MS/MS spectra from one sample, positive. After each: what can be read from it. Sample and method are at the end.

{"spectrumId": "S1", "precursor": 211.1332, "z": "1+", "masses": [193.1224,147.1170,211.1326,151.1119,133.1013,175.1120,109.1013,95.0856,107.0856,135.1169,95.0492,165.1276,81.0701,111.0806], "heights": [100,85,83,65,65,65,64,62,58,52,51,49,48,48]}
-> [M+H]+ of C12H18O3; a weak lead is Jasmonic acid, CCC=CCC1C(=O)CCC1CC(=O)O or something close to it. It comes off at 6.3 min.
Peak formulas, by exact mass: 81.0701 C6H9+; 95.0492 C6H7O+; 95.0856 C7H11+; 107.0856 C8H11+; 109.1013 C8H13+; 111.0806 C7H11O+; 133.1013 C10H13+; 135.1169 C10H15+; 147.1170 C11H15+; 151.1119 C10H15O+; 165.1276 C11H17O+; 175.1120 C12H15O+; 193.1224 C12H17O2+; 211.1326 precursor
Structure candidates for C12H18O3 [M+H]+, most likely first: 0.39 Jasmonic acid, CCC=CCC1C(=O)CCC1CC(=O)O; 0.61 none of these

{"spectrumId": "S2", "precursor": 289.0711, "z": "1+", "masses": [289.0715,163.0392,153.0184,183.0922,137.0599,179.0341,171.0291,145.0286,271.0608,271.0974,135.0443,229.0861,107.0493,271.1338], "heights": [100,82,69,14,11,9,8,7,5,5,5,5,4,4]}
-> [M+H]+ of C15H12O6; probably Eriodictyol, O=C1CC(c2ccc(O)c(O)c2)Oc2cc(O)cc(O)c21 or a near isomer. It comes off at 6.3 min.
Peak formulas, by exact mass: 107.0493 C7H7O+; 135.0443 C8H7O2+; 137.0599 C8H9O2+; 145.0286 C9H5O2+; 153.0184 C7H5O4+; 163.0392 C9H7O3+; 171.0291 C7H7O5+; 179.0341 C9H7O4+; 271.0608 C15H11O5+; 289.0715 precursor
Structure candidates for C15H12O6 [M+H]+, most likely first: 0.45 Eriodictyol, O=C1CC(c2ccc(O)c(O)c2)Oc2cc(O)cc(O)c21; 0.22 2',3,4,4',6'-pentahydroxychalcone, O=C(C=Cc1ccc(O)c(O)c1)c1c(O)cc(O)cc1O; 0.33 none of these

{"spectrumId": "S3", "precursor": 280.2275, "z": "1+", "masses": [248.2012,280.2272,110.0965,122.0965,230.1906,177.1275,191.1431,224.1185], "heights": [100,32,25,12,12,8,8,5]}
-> C17H30NO2+; most likely C17H29NO2 as [M+H]+. No structure assigned. It comes off at 6.4 min.
Peak formulas, by exact mass: 110.0965 C7H12N+; 122.0965 C8H12N+; 177.1275 C12H17O+; 191.1431 C13H19O+; 230.1906 C16H24N+; 248.2012 C16H26NO+; 280.2272 precursor

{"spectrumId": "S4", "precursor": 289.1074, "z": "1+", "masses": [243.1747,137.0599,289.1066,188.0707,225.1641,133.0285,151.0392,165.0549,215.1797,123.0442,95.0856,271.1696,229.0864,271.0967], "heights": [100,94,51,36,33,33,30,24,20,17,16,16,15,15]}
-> The ion is C16H17O5+. It comes off at 6.5 min.
Peak formulas, by exact mass: 95.0856 C7H11+; 123.0442 C7H7O2+; 133.0285 C8H5O2+; 137.0599 C8H9O2+; 151.0392 C8H7O3+; 165.0549 C9H9O3+; 229.0864 C14H13O3+; 271.0967 C16H15O4+; 289.1066 precursor
Structure candidates for C16H16O5 [M+H]+, most likely first: 0.14 COc1ccc(OCC(=O)c2cc(C)c(O)cc2O)cc1; 0.04 COc1cccc(OCC(=O)c2ccc(O)c(C)c2O)c1; 0.82 none of these

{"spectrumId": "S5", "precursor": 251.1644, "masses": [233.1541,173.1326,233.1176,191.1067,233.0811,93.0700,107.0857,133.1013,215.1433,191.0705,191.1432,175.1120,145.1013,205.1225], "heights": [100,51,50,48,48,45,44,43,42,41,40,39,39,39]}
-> Mass differences fit H2O to 233.1541, 2 H2O to 215.1433, C2H6O to 205.1225, C2H4O2 to 191.1432. Low-mass fragments fit 173.1326 C13H17+, 145.1013 C11H13+, 133.1013 C10H13+, 107.0857 C8H11+, 93.0700 C7H9+. Formula: undetermined. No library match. It comes off at 6.6 min.

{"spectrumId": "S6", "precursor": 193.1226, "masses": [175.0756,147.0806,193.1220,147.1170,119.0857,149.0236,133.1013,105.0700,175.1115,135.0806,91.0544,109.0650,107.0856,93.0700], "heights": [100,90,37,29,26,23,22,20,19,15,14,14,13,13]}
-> The ion is C12H17O2+. It comes off at 6.6 min.
Peak formulas, by exact mass: 91.0544 C7H7+; 93.0700 C7H9+; 105.0700 C8H9+; 107.0856 C8H11+; 109.0650 C7H9O+; 119.0857 C9H11+; 133.1013 C10H13+; 135.0806 C9H11O+; 147.0806 C10H11O+; 147.1170 C11H15+; 175.1115 C12H15O+; 193.1220 precursor

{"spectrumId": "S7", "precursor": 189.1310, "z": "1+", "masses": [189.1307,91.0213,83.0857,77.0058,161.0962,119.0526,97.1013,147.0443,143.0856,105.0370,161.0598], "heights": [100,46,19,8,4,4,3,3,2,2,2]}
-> [M+H]+ of C10H20OS; a weak lead is 1-hydroxysulfanyldec-1-ene, CCCCCCCCC=CSO or something close to it. It comes off at 6.6 min.
Peak formulas, by exact mass: 77.0058 C2H5OS+; 83.0857 C6H11+; 91.0213 C3H7OS+; 97.1013 C7H13+; 105.0370 C4H9OS+; 119.0526 C5H11OS+; 189.1307 precursor
Structure candidates for C10H20OS [M+H]+, most likely first: 0.53 1-hydroxysulfanyldec-1-ene, CCCCCCCCC=CSO; 0.47 none of these

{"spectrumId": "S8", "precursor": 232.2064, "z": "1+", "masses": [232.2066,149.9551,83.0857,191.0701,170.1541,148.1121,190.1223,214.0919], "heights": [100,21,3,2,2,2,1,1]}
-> Low-mass fragments fit 148.1121 C10H14N+, 83.0857 C6H11+. Formula: undetermined. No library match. It comes off at 6.6 min.

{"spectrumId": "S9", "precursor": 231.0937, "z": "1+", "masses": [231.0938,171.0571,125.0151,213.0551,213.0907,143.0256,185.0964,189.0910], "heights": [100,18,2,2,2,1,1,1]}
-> Best ion formula, uncertain: C14H16OP+. It comes off at 6.7 min.

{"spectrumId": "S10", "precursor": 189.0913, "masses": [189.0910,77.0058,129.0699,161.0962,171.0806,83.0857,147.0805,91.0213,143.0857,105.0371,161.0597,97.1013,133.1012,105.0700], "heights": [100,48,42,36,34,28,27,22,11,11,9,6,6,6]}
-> The ion is C12H13O2+. It comes off at 6.7 min.
Peak formulas, by exact mass: 105.0700 C8H9+; 129.0699 C10H9+; 133.1012 C10H13+; 143.0857 C11H11+; 147.0805 C10H11O+; 161.0597 C10H9O2+; 161.0962 C11H13O+; 171.0806 C12H11O+; 189.0910 precursor

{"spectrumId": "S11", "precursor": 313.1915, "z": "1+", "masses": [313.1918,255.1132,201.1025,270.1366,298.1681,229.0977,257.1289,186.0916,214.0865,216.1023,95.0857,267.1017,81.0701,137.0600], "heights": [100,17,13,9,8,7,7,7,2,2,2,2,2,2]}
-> Best ion formula, uncertain: C19H25N2O2+. It comes off at 6.7 min.
Peak formulas, by exact mass: 81.0701 C6H9+; 95.0857 C7H11+; 137.0600 C8H9O2+; 186.0916 C12H12NO+; 201.1025 C12H13N2O+; 214.0865 C13H12NO2+; 216.1023 C13H14NO2+; 229.0977 C13H13N2O2+; 255.1132 C15H15N2O2+; 257.1289 C15H17N2O2+; 270.1366 C16H18N2O2+•; 298.1681 C18H22N2O2+•; 313.1918 precursor

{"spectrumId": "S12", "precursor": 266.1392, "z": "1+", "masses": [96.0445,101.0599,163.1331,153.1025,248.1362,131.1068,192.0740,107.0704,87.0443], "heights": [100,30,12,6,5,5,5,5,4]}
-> Best ion formula, uncertain: C14H20NO4+. It comes off at 6.7 min.
Peak formulas, by exact mass: 87.0443 C4H7O2+; 96.0445 C5H6NO+; 101.0599 C5H9O2+; 107.0704 C4H11O3+; 131.1068 C7H15O2+

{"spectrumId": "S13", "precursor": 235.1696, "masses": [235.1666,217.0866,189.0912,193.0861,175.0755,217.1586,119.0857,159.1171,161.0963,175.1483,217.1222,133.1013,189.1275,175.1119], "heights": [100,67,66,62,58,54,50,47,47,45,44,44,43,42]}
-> C15H23O2+; most likely C15H22O2 as [M+H]+. No structure assigned. It comes off at 6.8 min.
Peak formulas, by exact mass: 119.0857 C9H11+; 133.1013 C10H13+; 159.1171 C12H15+; 161.0963 C11H13O+; 175.1119 C12H15O+; 175.1483 C13H19+; 189.1275 C13H17O+; 217.1586 C15H21O+; 235.1666 precursor

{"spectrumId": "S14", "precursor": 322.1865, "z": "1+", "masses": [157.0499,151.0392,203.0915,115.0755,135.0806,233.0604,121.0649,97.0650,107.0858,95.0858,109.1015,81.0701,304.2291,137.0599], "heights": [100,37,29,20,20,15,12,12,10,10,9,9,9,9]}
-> C14H28NO7+; most likely C14H24O7 as [M+NH4]+. No structure assigned. This scan alone may not settle the call. It comes off at 6.8 min.
Peak formulas, by exact mass: 81.0701 C6H9+; 95.0858 C7H11+; 97.0650 C6H9O+; 107.0858 C8H11+; 109.1015 C8H13+; 115.0755 C6H11O2+; 121.0649 C8H9O+; 135.0806 C9H11O+; 137.0599 C8H9O2+; 151.0392 C8H7O3+; 157.0499 C7H9O4+; 203.0915 C9H15O5+

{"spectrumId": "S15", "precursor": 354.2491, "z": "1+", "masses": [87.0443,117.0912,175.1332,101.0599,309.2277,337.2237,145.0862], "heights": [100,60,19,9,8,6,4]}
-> C16H36NO7+; most likely C16H32O7 as [M+NH4]+. No structure assigned. This scan alone may not settle the call. It comes off at 6.8 min.
Peak formulas, by exact mass: 87.0443 C4H7O2+; 101.0599 C5H9O2+; 117.0912 C6H13O2+; 145.0862 C7H13O3+; 175.1332 C9H19O3+; 309.2277 C15H33O6+

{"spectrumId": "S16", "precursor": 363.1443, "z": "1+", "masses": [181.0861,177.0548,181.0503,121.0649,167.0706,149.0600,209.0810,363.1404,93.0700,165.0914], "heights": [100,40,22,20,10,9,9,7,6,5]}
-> [M+H]+ of C19H22O7; best candidate, uncertain: 1,2-bis(4-hydroxy-3,5-dimethoxyphenyl)propan-1-one, COc1cc(C(=O)C(C)c2cc(OC)c(O)c(OC)c2)cc(OC)c1O. It comes off at 6.9 min.
Peak formulas, by exact mass: 93.0700 C7H9+; 121.0649 C8H9O+; 149.0600 C9H9O2+; 165.0914 C10H13O2+; 167.0706 C9H11O3+; 177.0548 C10H9O3+; 181.0503 C9H9O4+; 181.0861 C10H13O3+; 209.0810 C11H13O4+; 363.1404 precursor
Structure candidates for C19H22O7 [M+H]+, most likely first: 0.61 1,2-bis(4-hydroxy-3,5-dimethoxyphenyl)propan-1-one, COc1cc(C(=O)C(C)c2cc(OC)c(O)c(OC)c2)cc(OC)c1O; 0.39 none of these

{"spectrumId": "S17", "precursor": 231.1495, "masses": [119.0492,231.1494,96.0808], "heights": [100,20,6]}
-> C14H19N2O+; most likely C14H18N2O as [M+H]+. No structure assigned. It comes off at 7.2 min.
Peak formulas, by exact mass: 96.0808 C6H10N+; 119.0492 C8H7O+; 231.1494 precursor

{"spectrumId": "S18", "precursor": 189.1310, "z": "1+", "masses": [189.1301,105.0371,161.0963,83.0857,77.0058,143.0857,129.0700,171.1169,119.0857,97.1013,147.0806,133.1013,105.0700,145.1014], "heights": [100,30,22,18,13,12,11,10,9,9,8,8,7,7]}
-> [M+H]+ of C10H20OS; a weak lead is 1-hydroxysulfanyldec-1-ene, CCCCCCCCC=CSO or something close to it. It comes off at 7.2 min.

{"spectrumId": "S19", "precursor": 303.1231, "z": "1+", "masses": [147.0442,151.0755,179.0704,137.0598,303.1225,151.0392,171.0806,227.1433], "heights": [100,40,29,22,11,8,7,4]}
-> [M+H]+ of C17H18O5; a weak lead is 1,2-bis(4-hydroxy-3-methoxyphenyl)propan-1-one, COc1cc(C(=O)C(C)c2ccc(O)c(OC)c2)ccc1O or something close to it. It comes off at 7.2 min.
Peak formulas, by exact mass: 137.0598 C8H9O2+; 147.0442 C9H7O2+; 151.0392 C8H7O3+; 151.0755 C9H11O2+; 171.0806 C12H11O+; 179.0704 C10H11O3+; 303.1225 precursor
Structure candidates for C17H18O5 [M+H]+, most likely first: 0.35 1,2-bis(4-hydroxy-3-methoxyphenyl)propan-1-one, COc1cc(C(=O)C(C)c2ccc(O)c(OC)c2)ccc1O; 0.05 2-methoxy-5-[1-(6-methoxy-1,3-benzodioxol-5-yl)ethyl]phenol, COc1ccc(C(C)c2cc3c(cc2OC)OCO3)cc1O; 0.60 none of these

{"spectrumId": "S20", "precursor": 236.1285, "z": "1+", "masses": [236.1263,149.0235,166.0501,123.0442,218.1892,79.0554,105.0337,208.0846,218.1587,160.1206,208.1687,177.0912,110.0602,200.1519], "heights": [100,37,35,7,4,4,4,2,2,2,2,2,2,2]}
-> Formula candidates: C13H18NO3+ 0.92. Top candidate: [M+H]+ of C13H17NO3. Assuming C13H18NO3+: peaks explained: 177.0912 C11H13O2+, 166.0501 C8H8NO3+, 149.0235 C8H5O3+, 123.0442 C7H7O2+, 110.0602 C6H8NO+, 105.0337 C7H5O+. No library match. It comes off at 7.2 min.

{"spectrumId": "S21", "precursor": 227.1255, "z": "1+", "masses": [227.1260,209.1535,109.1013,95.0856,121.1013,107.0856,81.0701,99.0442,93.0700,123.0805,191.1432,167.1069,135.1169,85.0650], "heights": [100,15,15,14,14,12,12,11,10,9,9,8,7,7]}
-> C10H20NaO4+; most likely C10H20O4 as [M+Na]+. No structure assigned. This scan alone may not settle the call. It comes off at 7.2 min.
Peak formulas, by exact mass: 81.0701 C6H9+; 85.0650 C5H9O+; 93.0700 C7H9+; 95.0856 C7H11+; 99.0442 C5H7O2+; 107.0856 C8H11+; 109.1013 C8H13+; 123.0805 C8H11O+; 135.1169 C10H15+; 167.1069 C10H15O2+; 227.1260 precursor

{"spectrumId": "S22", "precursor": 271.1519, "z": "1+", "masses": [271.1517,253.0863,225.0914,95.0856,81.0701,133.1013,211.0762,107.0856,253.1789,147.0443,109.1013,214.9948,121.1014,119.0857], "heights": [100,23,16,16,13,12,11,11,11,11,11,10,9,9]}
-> Low-mass fragments fit 133.1013 C10H13+, 119.0857 C9H11+, 109.1013 C8H13+, 107.0856 C8H11+, 95.0856 C7H11+, 81.0701 C6H9+. Formula: undetermined. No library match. It comes off at 7.3 min.

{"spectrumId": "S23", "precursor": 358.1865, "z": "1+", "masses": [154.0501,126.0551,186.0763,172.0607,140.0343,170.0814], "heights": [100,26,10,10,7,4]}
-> Formula candidates: C17H28NO7+ 0.81. Top candidate: [M+NH4]+ of C17H24O7. Assuming C17H28NO7+: main product ions: 186.0763 C8H12NO4+, 172.0607 C7H10NO4+, 170.0814 C8H12NO3+, 154.0501 C7H8NO3+. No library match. It comes off at 7.3 min.

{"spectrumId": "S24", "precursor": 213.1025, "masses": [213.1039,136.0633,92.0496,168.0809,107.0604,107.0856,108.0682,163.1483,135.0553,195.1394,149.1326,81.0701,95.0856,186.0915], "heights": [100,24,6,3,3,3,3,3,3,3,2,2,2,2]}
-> Mass differences fit CH3NO to 168.0809, C6H6 to 135.0553. Formula candidates: C13H13N2O+ 0.73. Top candidate: [M+H]+ of C13H12N2O. Assuming C13H13N2O+: fragments: 186.0915 C12H12NO+, 168.0809 C12H10N+, 135.0553 C7H7N2O+, 107.0604 C6H7N2+, 92.0496 C6H6N+, 81.0701 C6H9+. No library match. It comes off at 7.4 min.

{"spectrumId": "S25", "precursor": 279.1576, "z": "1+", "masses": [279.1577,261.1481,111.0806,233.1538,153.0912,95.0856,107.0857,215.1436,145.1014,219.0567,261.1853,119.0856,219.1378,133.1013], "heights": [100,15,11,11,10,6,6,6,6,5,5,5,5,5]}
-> Mass differences fit H2O to 261.1481. Low-mass fragments fit 153.0912 C9H13O2+, 145.1014 C11H13+, 133.1013 C10H13+, 119.0856 C9H11+, 111.0806 C7H11O+, 107.0857 C8H11+, 95.0856 C7H11+. Formula: undetermined. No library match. It comes off at 7.4 min.

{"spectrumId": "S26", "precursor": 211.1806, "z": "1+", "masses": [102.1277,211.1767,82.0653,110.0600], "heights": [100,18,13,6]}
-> C12H23N2O+; most likely C12H22N2O as [M+H]+. No structure assigned. It comes off at 7.5 min.
Peak formulas, by exact mass: 82.0653 C5H8N+; 102.1277 C6H16N+; 110.0600 C6H8NO+
Structure candidates for C12H22N2O [M+H]+, most likely first: 0.20 CCCCCCNC(=O)CCCCC#N (in silico); 0.80 none of these

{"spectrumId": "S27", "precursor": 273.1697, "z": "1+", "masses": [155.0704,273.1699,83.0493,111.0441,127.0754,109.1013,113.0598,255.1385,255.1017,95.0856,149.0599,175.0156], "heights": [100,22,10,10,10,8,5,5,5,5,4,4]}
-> Best ion formula, uncertain: C14H25O5+. It comes off at 7.6 min.
Peak formulas, by exact mass: 83.0493 C5H7O+; 95.0856 C7H11+; 109.1013 C8H13+; 111.0441 C6H7O2+; 113.0598 C6H9O2+; 127.0754 C7H11O2+; 149.0599 C9H9O2+; 155.0704 C8H11O3+; 273.1699 precursor
Structure candidates for C14H26O6 [M+H-H2O]+, most likely first: 0.13 6-O-(2-butoxyethyl) 1-O-(2-hydroxyethyl) hexanedioate, CCCCOCCOC(=O)CCCCC(=O)OCCO; 0.87 none of these

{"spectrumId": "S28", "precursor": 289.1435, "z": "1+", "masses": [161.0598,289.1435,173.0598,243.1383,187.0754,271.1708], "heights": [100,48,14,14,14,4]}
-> [M+H]+ of C17H20O4; best candidate, uncertain: CC1(C(=O)O)CCCC2(C)c3ccc(O)cc3C(=O)CC12. It comes off at 7.6 min.
Peak formulas, by exact mass: 161.0598 C10H9O2+; 173.0598 C11H9O2+; 187.0754 C12H11O2+; 243.1383 C16H19O2+; 289.1435 precursor
Structure candidates for C17H20O4 [M+H]+, most likely first: 0.63 CC1(C(=O)O)CCCC2(C)c3ccc(O)cc3C(=O)CC12; 0.03 CC1(C(=O)O)CCCC2(C)c3cc(O)ccc3C(=O)CC12 (in silico); 0.34 none of these

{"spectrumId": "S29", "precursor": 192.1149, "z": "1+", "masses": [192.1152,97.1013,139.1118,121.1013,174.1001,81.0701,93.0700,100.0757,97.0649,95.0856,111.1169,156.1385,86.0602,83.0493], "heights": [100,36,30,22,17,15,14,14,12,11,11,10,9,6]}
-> C9H19ClNO+; most likely C9H18ClNO as [M+H]+. No structure assigned. It comes off at 7.6 min.
Peak formulas, by exact mass: 81.0701 C6H9+; 83.0493 C5H7O+; 86.0602 C4H8NO+; 93.0700 C7H9+; 95.0856 C7H11+; 97.0649 C6H9O+; 97.1013 C7H13+; 100.0757 C5H10NO+; 111.1169 C8H15+; 156.1385 C9H18NO+; 192.1152 precursor
Structure candidates for C9H18ClNO [M+H]+, most likely first: 0.44 9-chlorononanamide, NC(=O)CCCCCCCCCl; 0.56 none of these

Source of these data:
Source given for the study: environmental samples
Instrument: Q Exactive
Material: aerosol filter extract
Title: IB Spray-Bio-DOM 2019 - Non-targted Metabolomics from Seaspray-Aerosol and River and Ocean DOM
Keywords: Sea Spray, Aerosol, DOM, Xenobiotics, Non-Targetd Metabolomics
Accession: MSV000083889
